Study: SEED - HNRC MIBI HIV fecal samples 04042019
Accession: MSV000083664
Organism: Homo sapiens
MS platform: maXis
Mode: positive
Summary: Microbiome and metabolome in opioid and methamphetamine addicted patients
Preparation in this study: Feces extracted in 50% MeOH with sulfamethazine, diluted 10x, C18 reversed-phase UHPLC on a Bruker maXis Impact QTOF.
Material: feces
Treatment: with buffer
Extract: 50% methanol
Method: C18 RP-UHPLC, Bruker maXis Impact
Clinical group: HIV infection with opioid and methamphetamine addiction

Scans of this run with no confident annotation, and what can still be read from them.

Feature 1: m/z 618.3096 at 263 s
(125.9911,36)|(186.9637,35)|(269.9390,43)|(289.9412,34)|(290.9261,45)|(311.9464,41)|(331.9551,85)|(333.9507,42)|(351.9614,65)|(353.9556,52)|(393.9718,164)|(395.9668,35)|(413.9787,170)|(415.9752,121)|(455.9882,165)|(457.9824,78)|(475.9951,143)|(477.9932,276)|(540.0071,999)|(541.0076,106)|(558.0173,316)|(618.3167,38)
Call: Best ion formula, uncertain: C32H45N5NaO4S+. This scan alone may not settle the call. Some main peaks are unassigned, so the spectrum may be mixed.

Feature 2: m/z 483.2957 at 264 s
(72.0793,58)|(120.0815,355) C8H10N+|(129.1015,88)|(157.0970,73) C7H13N2O2+|(190.1232,60) C12H16NO+|(233.1342,99) C18H17+|(250.1604,999) C18H20N+|(251.1632,249)|(271.1476,108)|(292.1694,204) C20H22NO+|(299.1387,130) C17H19N2O3+|(309.1960,161) C20H25N2O+|(327.2115,70) C25H27+|(330.1575,126) C18H22N2O4+•|(331.1699,146)|(341.1519,52) C19H21N2O4+|(358.1545,306)|(359.1611,752)|(360.1669,152)|(384.1698,167)|(402.1842,157)|(408.2635,145) C25H34N3O2+ loss of C2H5NO2
Call: C27H39N4O4+; most likely C27H38N4O4 as [M+H]+. No structure assigned.

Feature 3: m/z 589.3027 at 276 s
(299.1405,116) C17H19N2O3+|(301.1541,32)|(333.1842,72)|(346.1919,127) C22H24N3O+|(347.1976,27)|(348.2081,235) C22H26N3O+|(349.2105,66)|(392.1971,134) C23H26N3O3+|(393.2022,40)|(405.2044,73) C21H29N2O6+|(406.2136,195) C24H28N3O3+|(407.2176,41)|(421.2367,208)|(422.2404,56)|(447.2137,65)|(448.2168,30)|(464.2188,999) C26H30N3O5+|(465.2253,823) C26H31N3O5+•|(466.2325,536) C26H32N3O5+|(467.2369,112)|(572.2802,23)|(589.3004,305) C33H41N4O6+ precursor
Call: C33H41N4O6+; most likely C33H40N4O6 as [M+H]+. No structure assigned.
Structure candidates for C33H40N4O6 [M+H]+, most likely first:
- CC=C1C(=CC2=NC(=Cc3[nH]c(CC4NC(=O)C(CC)=C4C)c(C)c3CCC(=O)O)C(CCC(=O)O)=C2C)NC(=O)C1C (in silico): 0.13
- none of these: 0.87

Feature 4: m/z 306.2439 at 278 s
(80.0500,159) C5H6N+|(81.4648,25)|(97.1017,36) C7H13+|(306.2429,999) C19H32NO2+ precursor
Call: Ion formula C19H32NO2+; adduct and structure open.

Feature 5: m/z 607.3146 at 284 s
(106.0664,21)|(148.0758,300) C9H10NO+|(149.0794,64)|(164.9189,23)|(166.0867,999) C9H12NO2+|(167.0884,90)|(168.1002,67)|(273.1620,178) C16H21N2O2+|(274.1636,36)|(291.1700,265) C16H23N2O3+|(292.1729,40)|(299.1373,53)|(301.1562,24)|(341.1521,21)|(357.1447,43) C19H21N2O5+|(452.2218,24)|(453.2227,20)|(480.2063,36)|(482.2298,72) C26H32N3O6+|(483.2330,20)|(484.2314,23)|(587.2828,25)
Call: C33H43N4O7+; most likely C33H42N4O7 as [M+H]+. No structure assigned. Class: Tetrapyrroles and derivatives.

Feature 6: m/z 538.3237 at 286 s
(101.0996,53)|(120.0817,53) C8H10N+|(134.0973,74) C9H12N+|(144.1025,999) C7H14NO2+ from *C(NC(=O)OC)C(C)(C)C|(145.1046,88)|(146.0955,116)|(161.1061,69)|(179.1187,139) C10H15N2O+|(196.1464,257)|(335.1989,350) C18H27N2O4+ from *CC(O)C(Cc1ccccc1)NC(=O)C(NC(=O)OC)C(C)(C)C|(336.1985,121)|(349.2271,199) C23H29N2O+|(367.2349,587) C18H31N4O4+|(368.2359,208)|(445.2768,50)|(506.2903,46)|(520.3165,100) C26H42N5O6+ loss of H2O|(538.3251,103) C26H44N5O7+ precursor
Call: [M+H]+ of C26H43N5O7, probably COC(=O)NC(C(=O)NNCC(O)C(Cc1ccccc1)NC(=O)C(NC(=O)OC)C(C)(C)C)C(C)(C)C. Class: Carboxylic acids and derivatives.
Structure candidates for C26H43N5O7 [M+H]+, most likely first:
- COC(=O)NC(C(=O)NNCC(O)C(Cc1ccccc1)NC(=O)C(NC(=O)OC)C(C)(C)C)C(C)(C)C: 0.77
- none of these: 0.23

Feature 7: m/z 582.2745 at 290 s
(98.0065,518) C4H4NS+|(117.0707,78) C9H9+|(120.0810,131) C8H10N+|(129.1030,186) C6H13N2O+|(169.0793,282) C8H13N2S+|(176.1070,68) C11H14NO+|(250.1593,999)|(251.1618,176)|(266.1528,70) C10H24N3O3S+|(268.1710,261)|(285.1980,80) C18H25N2O+|(311.1766,345)|(347.1596,226)|(365.1672,250)|(366.1739,88)|(382.1964,198) C22H28N3OS+|(408.1755,84) C23H26N3O2S+|(426.1859,473) C23H28N3O3S+|(427.1876,131)|(481.2634,161)|(507.2445,70) C28H35N4O3S+ loss of C2H5NO2|(525.2561,71) C28H37N4O4S+ loss of C2H3NO
Call: [M+H]+ of C30H39N5O5S; best candidate, uncertain: CNC(=O)NC(C(=O)NC(Cc1ccccc1)CC(O)C(Cc1ccccc1)NC(=O)OCc1cncs1)C(C)C. Class: Carboxylic acids and derivatives.
Structure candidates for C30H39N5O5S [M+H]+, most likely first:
- CNC(=O)NC(C(=O)NC(Cc1ccccc1)CC(O)C(Cc1ccccc1)NC(=O)OCc1cncs1)C(C)C: 0.65
- none of these: 0.35

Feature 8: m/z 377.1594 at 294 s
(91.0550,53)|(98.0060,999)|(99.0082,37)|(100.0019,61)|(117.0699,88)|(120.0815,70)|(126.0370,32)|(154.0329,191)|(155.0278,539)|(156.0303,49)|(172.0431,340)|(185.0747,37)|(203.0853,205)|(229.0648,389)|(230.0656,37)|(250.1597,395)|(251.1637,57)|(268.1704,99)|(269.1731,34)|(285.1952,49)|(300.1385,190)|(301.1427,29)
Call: Fragments with one fitting formula: 120.0815 C8H10N+, 117.0699 C9H9+, 91.0550 C7H7+.

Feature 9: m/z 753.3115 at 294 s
(98.0064,54) C4H4NS+|(154.0320,44) C7H8NOS+|(155.0276,164) C6H7N2OS+|(172.0434,100) C7H10NO2S+|(185.0751,54) C8H13N2OS+|(203.0854,459)|(204.0874,36)|(205.0824,34)|(229.0642,454)|(230.0679,46)|(231.0627,29)|(250.1590,62)|(300.1387,999)|(301.1416,168)|(302.1368,46)|(328.1330,474)|(329.1378,71)|(365.1677,32)|(382.1970,32)|(426.1846,251)|(427.1861,90)|(507.2406,36)
Call: [M+H]+ of C37H48N6O7S2; best candidate, uncertain: CC(C)C(NC(=O)N(C)Cc1csc(C(C)(O)CO)n1)C(=O)NC(Cc1ccccc1)CC(O)C(Cc1ccccc1)NC(=O)OCc1cncs1. Class: Carboxylic acids and derivatives.
Structure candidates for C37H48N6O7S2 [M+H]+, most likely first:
- CC(C)C(NC(=O)N(C)Cc1csc(C(C)(O)CO)n1)C(=O)NC(Cc1ccccc1)CC(O)C(Cc1ccccc1)NC(=O)OCc1cncs1: 0.63
- CC(C)C(NC(=O)N(C)Cc1csc(C(C)(C)OO)n1)C(=O)NC(Cc1ccccc1)CC(O)C(Cc1ccccc1)NC(=O)OCc1cncs1: 0.08
- none of these: 0.29

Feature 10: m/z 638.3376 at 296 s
(98.0061,66) C4H4NS+|(120.0809,199) C8H10N+|(155.0279,432) C6H7N2OS+|(156.0482,82) C7H10NOS+|(169.0805,106) C8H13N2S+|(187.0900,500) C8H15N2OS+|(188.0927,78)|(190.1251,82)|(195.0617,99)|(213.0698,536)|(250.1590,394)|(251.1628,75)|(266.1324,161) C13H20N3OS+|(284.1434,999)|(285.1455,150)|(292.1687,115)|(309.1976,357)|(310.1961,81) C16H28N3OS+|(312.1365,299)|(313.1445,80)|(327.2100,218)|(434.2468,132)
Call: C34H48N5O5S+; most likely C34H47N5O5S as [M+H]+. No structure assigned.
Structure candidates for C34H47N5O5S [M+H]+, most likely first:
- CC(=O)NC(Cc1ccccc1)C(O)CC(Cc1ccccc1)NC(=O)C(NC(=O)N(C)Cc1csc(C(C)(C)O)n1)C(C)C (in silico): 0.12
- CC(=O)NC(Cc1ccccc1)CC(O)C(Cc1ccccc1)NC(=O)C(NC(=O)N(C)Cc1csc(C(C)(C)O)n1)C(C)C (in silico): 0.04
- none of these: 0.84

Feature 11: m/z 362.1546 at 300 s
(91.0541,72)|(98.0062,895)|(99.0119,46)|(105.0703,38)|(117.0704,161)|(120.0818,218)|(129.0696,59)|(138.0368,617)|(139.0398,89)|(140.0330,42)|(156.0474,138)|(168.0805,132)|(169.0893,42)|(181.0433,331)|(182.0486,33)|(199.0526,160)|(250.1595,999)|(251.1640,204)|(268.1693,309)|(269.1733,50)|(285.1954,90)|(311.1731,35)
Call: Fragments with one fitting formula: 129.0696 C10H9+, 120.0818 C8H10N+, 117.0704 C9H9+, 91.0541 C7H7+.

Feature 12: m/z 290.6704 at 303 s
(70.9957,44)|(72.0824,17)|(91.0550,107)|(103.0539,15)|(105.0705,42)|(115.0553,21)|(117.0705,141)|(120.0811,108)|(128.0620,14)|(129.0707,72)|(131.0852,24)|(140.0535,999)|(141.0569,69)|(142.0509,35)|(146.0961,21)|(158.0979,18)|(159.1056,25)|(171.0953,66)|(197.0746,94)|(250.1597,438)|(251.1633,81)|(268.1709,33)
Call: No confident match or formula.

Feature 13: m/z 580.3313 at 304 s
(140.0527,532) C7H10NS+|(171.0957,560) C8H15N2S+|(172.0985,60)|(195.0572,49)|(197.0755,997) C9H13N2OS+|(198.0778,63)|(199.0717,52)|(250.1600,485)|(251.1634,97)|(268.1490,999) C13H22N3OS+|(269.1528,182)|(276.1372,41) C11H22N3O3S+|(285.1969,430) C18H25N2O+|(286.1989,72)|(296.1436,372)|(297.1437,64) C18H21N2S+|(299.1369,51)|(375.2089,77)|(392.2343,76) C24H30N3O2+|(410.2436,138) C24H32N3O3+|(411.2445,63)|(580.3336,40) C32H46N5O3S+ precursor
Call: Tentatively CC(C)c1nc(CN(C)C(=O)NC(C(=O)NC(Cc2ccccc2)CC(O)C(N)Cc2ccccc2)C(C)C)cs1 or a related isomer (C32H45N5O3S, [M+H]+). Class: Carboxylic acids and derivatives.
Structure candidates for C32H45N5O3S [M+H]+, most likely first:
- CC(C)c1nc(CN(C)C(=O)NC(C(=O)NC(Cc2ccccc2)CC(O)C(N)Cc2ccccc2)C(C)C)cs1: 0.48
- none of these: 0.52

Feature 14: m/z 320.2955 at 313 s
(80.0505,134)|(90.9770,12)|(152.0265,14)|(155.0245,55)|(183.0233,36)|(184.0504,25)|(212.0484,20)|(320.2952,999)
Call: Best ion formula, uncertain: C21H38NO+.

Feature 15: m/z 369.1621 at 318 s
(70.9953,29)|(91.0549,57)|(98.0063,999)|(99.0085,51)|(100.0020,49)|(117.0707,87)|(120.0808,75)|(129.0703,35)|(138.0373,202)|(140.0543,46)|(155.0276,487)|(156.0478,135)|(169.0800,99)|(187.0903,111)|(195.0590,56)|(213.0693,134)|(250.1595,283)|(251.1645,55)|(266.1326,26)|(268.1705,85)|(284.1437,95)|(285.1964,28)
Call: Fragments with one fitting formula: 120.0808 C8H10N+, 117.0707 C9H9+, 91.0549 C7H7+.

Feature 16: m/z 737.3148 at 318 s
(98.0058,69) C4H4NS+|(138.0378,36)|(155.0277,316) C6H7N2OS+|(156.0469,77)|(169.0792,128) C8H13N2S+|(187.0907,425) C8H15N2OS+|(188.0929,40)|(195.0587,82) C9H11N2OS+|(213.0698,350)|(214.0721,54)|(250.1600,60)|(266.1346,161) C9H20N3O6+|(284.1436,999)|(285.1478,153)|(286.1415,42)|(294.1281,68)|(312.1383,423)|(313.1407,71)|(365.1713,53)|(382.1966,41)|(426.1844,231)|(427.1880,65)
Call: [M+H]+ of C37H48N6O6S2; best candidate, uncertain: Hydroxy Ritonavir, CC(C)C(NC(=O)N(C)Cc1csc(C(C)(C)O)n1)C(=O)NC(Cc1ccccc1)CC(O)C(Cc1ccccc1)NC(=O)OCc1cncs1. Class: Carboxylic acids and derivatives.
Structure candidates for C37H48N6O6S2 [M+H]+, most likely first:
- Hydroxy Ritonavir, CC(C)C(NC(=O)N(C)Cc1csc(C(C)(C)O)n1)C(=O)NC(Cc1ccccc1)CC(O)C(Cc1ccccc1)NC(=O)OCc1cncs1: 0.67
- none of these: 0.33

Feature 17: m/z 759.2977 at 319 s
(129.1038,37)|(140.0689,22) C5H11NNaO2+|(209.0724,22)|(529.2170,27)|(573.2142,278)|(574.2168,85)|(575.2169,24)|(586.2399,23)|(701.2576,533)|(702.2575,161)|(703.2634,108)|(704.2573,32)|(759.2961,999) C37H48N6NaO6S2+ precursor
Call: [M+Na]+ of C37H48N6O6S2; best candidate, uncertain: Hydroxy Ritonavir, CC(C)C(NC(=O)N(C)Cc1csc(C(C)(C)O)n1)C(=O)NC(Cc1ccccc1)CC(O)C(Cc1ccccc1)NC(=O)OCc1cncs1.
Structure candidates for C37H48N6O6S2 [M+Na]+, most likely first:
- Hydroxy Ritonavir, CC(C)C(NC(=O)N(C)Cc1csc(C(C)(C)O)n1)C(=O)NC(Cc1ccccc1)CC(O)C(Cc1ccccc1)NC(=O)OCc1cncs1: 0.57
- none of these: 0.43

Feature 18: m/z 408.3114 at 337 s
(121.1016,84) C9H13+|(145.1020,373) C11H13+|(147.1173,95) C11H15+|(149.1336,209) C11H17+|(159.1181,119) C12H15+|(199.1503,149)|(201.1652,118) C15H21+|(213.1643,76) C16H21+|(215.1809,161) C16H23+|(227.1444,65)|(227.1799,64)|(245.1549,83)|(309.2588,999) C23H33+ loss of CH9NO4|(310.2624,303)|(319.2393,83)|(327.2687,71) C23H35O+ loss of CH7NO3|(337.2542,261) C24H33O+ loss of H9NO3|(338.2586,75)|(355.2635,653) C24H35O2+ loss of 2 H2O + NH3|(356.2686,165)|(373.2729,164) C24H37O3+ loss of H2O + NH3|(374.2770,99)
Call: [M+NH4]+ of C24H38O4; best candidate, uncertain: 12-Ketolithocholic acid, CC(CCC(=O)O)C1CCC2C3CCC4CC(O)CCC4(C)C3CC(=O)C12C. Class: Steroids and steroid derivatives.
Structure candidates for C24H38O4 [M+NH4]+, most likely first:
- 12-Ketolithocholic acid, CC(CCC(=O)O)C1CCC2C3CCC4CC(O)CCC4(C)C3CC(=O)C12C: 0.57
- 7beta-Hydroxy-12-oxo-5beta-cholan-24-oic Acid, CC(CCC(=O)O)C1CCC2C3C(O)CC4CCCCC4(C)C3CC(=O)C12C: 0.07
- 3a,7k-chenodeoxy-cholic-acid, CC(CCC(=O)O)C1CCC2C3C(=O)CC4CC(O)CCC4(C)C3CCC12C: 0.06
- none of these: 0.30

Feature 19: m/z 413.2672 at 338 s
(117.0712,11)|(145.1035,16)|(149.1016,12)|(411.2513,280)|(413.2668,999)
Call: C24H38NaO4+; most likely C24H38O4 as [M+Na]+. No structure assigned.

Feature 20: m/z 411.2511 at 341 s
(107.0850,36) C8H11+|(117.0684,18)|(119.0856,352) C9H11+|(121.1035,31)|(135.0814,75) C9H11O+|(145.1020,16) C11H13+|(327.2729,16)|(356.2697,16)|(411.2507,999) C24H36NaO4+ precursor
Call: Best ion formula, uncertain: C24H36NaO4+. This scan alone may not settle the call.

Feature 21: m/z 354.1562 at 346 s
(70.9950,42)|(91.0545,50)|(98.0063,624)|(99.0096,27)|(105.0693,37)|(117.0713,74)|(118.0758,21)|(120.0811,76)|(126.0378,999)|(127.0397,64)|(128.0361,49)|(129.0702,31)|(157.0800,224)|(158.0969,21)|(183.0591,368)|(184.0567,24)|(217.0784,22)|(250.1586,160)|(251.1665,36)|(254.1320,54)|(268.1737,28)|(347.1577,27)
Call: Fragments with one fitting formula: 120.0811 C8H10N+, 91.0545 C7H7+.

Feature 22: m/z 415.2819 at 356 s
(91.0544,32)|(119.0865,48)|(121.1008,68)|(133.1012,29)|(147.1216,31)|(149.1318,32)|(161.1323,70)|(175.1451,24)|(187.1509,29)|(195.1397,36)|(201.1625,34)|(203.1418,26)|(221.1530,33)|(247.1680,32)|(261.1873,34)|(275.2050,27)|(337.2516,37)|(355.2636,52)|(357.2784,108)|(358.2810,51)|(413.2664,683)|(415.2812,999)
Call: Ion formula C24H40NaO4+; adduct and structure open.
